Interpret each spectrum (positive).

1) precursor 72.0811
72.0811:100[C4H10N+ (precursor)] 55.0548:79[C4H7+] 57.0578:24 56.0581:3 56.0500:3
Assignment: Best ion formula, uncertain: C4H10N+. May be an in-source fragment. Confidence 0.87. tR 53 s.

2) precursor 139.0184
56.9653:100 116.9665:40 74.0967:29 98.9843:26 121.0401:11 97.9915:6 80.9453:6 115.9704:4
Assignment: Reads as calcium adduct ion (CaC4H7N2O+). Confidence 0.55. tR 54 s.

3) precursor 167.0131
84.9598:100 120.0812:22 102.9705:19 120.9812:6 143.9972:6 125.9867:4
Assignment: Reads as calcium adduct ion (CaC5H7N2O2+). Confidence 0.86. tR 55 s.

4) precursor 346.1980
72.0811:100[C4H10N+] 118.0866:75[C5H12NO2+] 183.1135:71[C9H15N2O2+] 86.0966:63[C5H12N+] 201.1242:62[C9H17N2O3+] 74.0604:36[C3H8NO+] 189.0876:34[C7H13N2O4+] 217.0822:33[C8H13N2O5+] 132.1024:30[C6H14NO2+] 102.0551:25[C4H8NO2+] 171.0768:24[C7H11N2O3+] 84.0446:18[C4H6NO+] 129.0664:14[C5H9N2O2+] 216.0984:14[C8H14N3O4+] 229.1186:14[C10H17N2O4+] 126.0555:13[C6H8NO2+] 211.1082:12[C10H15N2O3+] 154.0501:12[C7H8NO3+] 60.0450:11[C2H6NO+] 138.0917:10[C8H12NO+] 70.0655:9[C4H8N+] 87.0554:9[C3H7N2O+]
Assignment: [M+H]+ of C15H27N3O6; a weak lead is Glu-Val-Val, CC(C)C(NC(=O)C(NC(=O)C(N)CCC(=O)O)C(C)C)C(=O)O or something close to it. Class: Polypeptides. Confidence 0.51. tR 57 s.
Chance of each structure for C15H27N3O6 [M+H]+: Glu-Val-Val, CC(C)C(NC(=O)C(NC(=O)C(N)CCC(=O)O)C(C)C)C(=O)O (0.10) | not listed (0.90)

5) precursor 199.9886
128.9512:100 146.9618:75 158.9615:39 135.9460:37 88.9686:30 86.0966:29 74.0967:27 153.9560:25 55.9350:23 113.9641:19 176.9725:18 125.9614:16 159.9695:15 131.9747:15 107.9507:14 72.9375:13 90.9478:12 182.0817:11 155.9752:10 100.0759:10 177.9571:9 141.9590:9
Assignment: Likely inorganic or metal-containing ion. Confidence 0.80. tR 59 s.

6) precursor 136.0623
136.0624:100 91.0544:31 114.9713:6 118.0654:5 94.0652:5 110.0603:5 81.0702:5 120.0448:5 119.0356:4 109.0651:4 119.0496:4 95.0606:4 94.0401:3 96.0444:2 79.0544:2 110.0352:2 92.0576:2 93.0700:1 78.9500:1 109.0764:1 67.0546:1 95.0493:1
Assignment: Best ion formula, uncertain: C5H6N5+. tR 61 s.

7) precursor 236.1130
159.0654:100[C7H11O4+] 166.0866:25 120.0811:18 172.9527:17 86.0966:15 70.0655:14 57.0340:9[C3H5O+] 84.0810:8 160.0687:8 129.1027:6 154.9420:5 117.0550:5[C5H9O3+] 190.9635:5 172.9433:5 195.9691:5 146.0605:5 190.9540:4
Assignment: [M+NH4]+ of C9H14O6; best candidate, uncertain: triacetin, CC(=O)OCC(COC(C)=O)OC(C)=O. Confidence 0.52. tR 64 s.
Chance of each structure for C9H14O6 [M+NH4]+: triacetin, CC(=O)OCC(COC(C)=O)OC(C)=O (0.52) | 1,1-diacetyloxypropan-2-yl acetate, CC(=O)OC(C)C(OC(C)=O)OC(C)=O (0.17) | 3,3-diacetyloxypropyl acetate, CC(=O)OCCC(OC(C)=O)OC(C)=O (0.05) | 2,4-diacetyloxy-3-methylbutanoic acid, CC(=O)OCC(C)C(OC(C)=O)C(=O)O (0.03) | not listed (0.23)

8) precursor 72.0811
72.0811:100[C4H10N+ (precursor)] 55.0548:70[C4H7+] 57.0578:23 56.0581:4 56.0500:2
Assignment: Best ion formula, uncertain: C4H10N+. Confidence 0.87. tR 64 s.

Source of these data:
Organism or sample type: Mus musculus
MS platform: Q-Exactive
Study design: Apoe knockout mice were fed a high fat high cholesterol or regular chow diet and exposed to intermittent hypoxia and hypercapnia or room air for 10 weeks. Fecal metabolomes were profiled longitudinally by LC-MS/MS to see how diet and gas exposure change the gut metabolome.
Sample metadata: material: feces; genotype: Apoe knockout
Data set: ApoEKO IHC mousegut
